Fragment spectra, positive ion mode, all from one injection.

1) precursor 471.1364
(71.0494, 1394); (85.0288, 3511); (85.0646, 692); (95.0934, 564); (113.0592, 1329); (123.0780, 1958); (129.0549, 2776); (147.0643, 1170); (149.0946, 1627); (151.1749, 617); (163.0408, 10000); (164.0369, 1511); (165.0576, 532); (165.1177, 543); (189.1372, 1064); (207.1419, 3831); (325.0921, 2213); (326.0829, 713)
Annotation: Likely metal adduct ion. tR 336 s.

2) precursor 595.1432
(85.0282, 492) [C4H5O2+]; (287.0561, 10000) [C15H11O6+]; (288.0591, 1456); (449.1075, 4304) [C21H21O11+]; (450.1095, 926)
Annotation: Ion C30H27O13+, likely [M+H]+ of C30H26O13; structure open. tR 345 s.
Possible structures for C30H26O13 [M+H]+ (probability): Tiliroside, O=C(C=Cc1ccc(O)cc1)OCC1OC(Oc2c(-c3ccc(O)cc3)oc3cc(O)cc(O)c3c2=O)C(O)C(O)C1O, p=10%; buddlenoid A, O=C(C=Cc1ccc(O)cc1)OCC1OC(Oc2cc(O)c3c(=O)c(O)c(-c4ccc(O)cc4)oc3c2)C(O)C(O)C1O, p=5%; O=C(C=Cc1ccc(O)cc1)OCC1OC(Oc2cc3c(O)cc(=O)cc-3oc2-c2ccc(O)c(O)c2)C(O)C(O)C1O, p=4%; 7-O-(4-Hydroxycinnamoyl) astragalin, O=C(C=Cc1ccc(O)cc1)Oc1cc(O)c2c(=O)c(OC3OC(CO)C(O)C(O)C3O)c(-c3ccc(O)cc3)oc2c1, p=3%; something else, p=78%

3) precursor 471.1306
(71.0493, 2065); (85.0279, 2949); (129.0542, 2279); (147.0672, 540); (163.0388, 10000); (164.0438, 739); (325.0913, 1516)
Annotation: Likely metal adduct ion. tR 354 s.

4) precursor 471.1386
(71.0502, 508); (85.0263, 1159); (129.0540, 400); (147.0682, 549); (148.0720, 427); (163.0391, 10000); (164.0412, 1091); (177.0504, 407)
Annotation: Likely metal adduct ion. tR 379 s.

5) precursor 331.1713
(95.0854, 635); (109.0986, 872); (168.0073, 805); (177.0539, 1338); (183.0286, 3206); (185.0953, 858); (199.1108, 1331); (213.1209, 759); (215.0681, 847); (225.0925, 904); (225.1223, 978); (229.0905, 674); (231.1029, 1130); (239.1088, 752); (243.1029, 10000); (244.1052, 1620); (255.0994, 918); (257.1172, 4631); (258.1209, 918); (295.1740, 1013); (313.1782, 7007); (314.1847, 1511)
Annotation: Reads as calcium adduct ion (CaC14H31N2O2S+). tR 561 s.

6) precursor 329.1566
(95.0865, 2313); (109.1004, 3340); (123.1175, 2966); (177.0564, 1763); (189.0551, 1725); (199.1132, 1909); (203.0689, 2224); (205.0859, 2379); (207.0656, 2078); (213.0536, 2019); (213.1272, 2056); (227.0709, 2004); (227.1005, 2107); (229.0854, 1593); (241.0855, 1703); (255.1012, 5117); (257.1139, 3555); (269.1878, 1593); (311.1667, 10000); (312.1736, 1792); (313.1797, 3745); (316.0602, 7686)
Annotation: Best ion formula, uncertain: C14H26NaO7+. The call may need more than this one scan. Some main peaks are unassigned, so the spectrum may be mixed. tR 595 s.

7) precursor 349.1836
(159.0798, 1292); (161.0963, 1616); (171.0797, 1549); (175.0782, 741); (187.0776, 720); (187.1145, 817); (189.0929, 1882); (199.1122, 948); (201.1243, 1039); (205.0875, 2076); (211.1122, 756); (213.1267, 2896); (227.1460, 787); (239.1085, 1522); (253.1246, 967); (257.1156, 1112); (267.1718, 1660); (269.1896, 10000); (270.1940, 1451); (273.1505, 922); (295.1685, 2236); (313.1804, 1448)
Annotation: Best ion formula, uncertain: C16H29O8+. The call may need more than this one scan. Some main peaks are unassigned, so the spectrum may be mixed. tR 615 s.

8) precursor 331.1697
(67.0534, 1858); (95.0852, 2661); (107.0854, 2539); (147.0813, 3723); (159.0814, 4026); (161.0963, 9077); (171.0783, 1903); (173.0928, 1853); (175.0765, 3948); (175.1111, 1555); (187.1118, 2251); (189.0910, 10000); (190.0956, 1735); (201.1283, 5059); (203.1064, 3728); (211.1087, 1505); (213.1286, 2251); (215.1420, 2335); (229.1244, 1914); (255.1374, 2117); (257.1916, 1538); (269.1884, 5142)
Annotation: Reads as calcium adduct ion (CaC16H32O2Cl+). tR 639 s.

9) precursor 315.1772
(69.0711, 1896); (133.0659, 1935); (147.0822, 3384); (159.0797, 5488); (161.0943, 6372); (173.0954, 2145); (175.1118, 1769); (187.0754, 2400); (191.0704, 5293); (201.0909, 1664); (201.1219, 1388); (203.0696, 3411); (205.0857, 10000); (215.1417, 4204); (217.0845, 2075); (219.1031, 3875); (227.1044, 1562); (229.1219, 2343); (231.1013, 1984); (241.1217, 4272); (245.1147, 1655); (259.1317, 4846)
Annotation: Reads as calcium adduct ion (CaC13H32O4Na+). tR 777 s.

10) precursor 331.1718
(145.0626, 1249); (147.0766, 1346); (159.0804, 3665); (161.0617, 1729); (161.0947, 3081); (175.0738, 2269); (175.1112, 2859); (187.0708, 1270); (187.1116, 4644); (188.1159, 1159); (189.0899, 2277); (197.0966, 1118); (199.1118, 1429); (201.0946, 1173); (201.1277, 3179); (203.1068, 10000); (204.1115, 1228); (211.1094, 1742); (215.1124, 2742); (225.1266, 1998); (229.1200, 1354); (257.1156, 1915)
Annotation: Reads as calcium adduct ion (CaC16H32O2Cl+). tR 840 s.

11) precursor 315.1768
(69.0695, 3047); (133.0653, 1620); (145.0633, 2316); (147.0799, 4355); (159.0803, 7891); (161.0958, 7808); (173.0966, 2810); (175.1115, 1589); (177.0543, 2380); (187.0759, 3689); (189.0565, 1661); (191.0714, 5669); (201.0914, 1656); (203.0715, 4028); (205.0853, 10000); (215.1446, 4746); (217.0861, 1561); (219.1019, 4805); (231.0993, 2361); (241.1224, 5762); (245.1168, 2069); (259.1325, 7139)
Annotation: Reads as calcium adduct ion (CaC13H32O4Na+). tR 934 s.

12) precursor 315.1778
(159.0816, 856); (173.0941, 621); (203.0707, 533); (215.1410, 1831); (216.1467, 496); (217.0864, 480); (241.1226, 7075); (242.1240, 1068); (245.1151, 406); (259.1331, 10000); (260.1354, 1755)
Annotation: Reads as calcium adduct ion (CaC13H32O4Na+). tR 963 s.

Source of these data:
Species: Eremophila rugosa
Mass spectrometer: micrOTOF-Q II
Study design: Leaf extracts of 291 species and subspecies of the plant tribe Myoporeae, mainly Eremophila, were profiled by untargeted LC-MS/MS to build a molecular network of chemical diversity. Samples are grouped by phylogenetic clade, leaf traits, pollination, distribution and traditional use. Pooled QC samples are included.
This injection: material: leaf extract; setting: eremean; phylogenetic clade: h14
Title: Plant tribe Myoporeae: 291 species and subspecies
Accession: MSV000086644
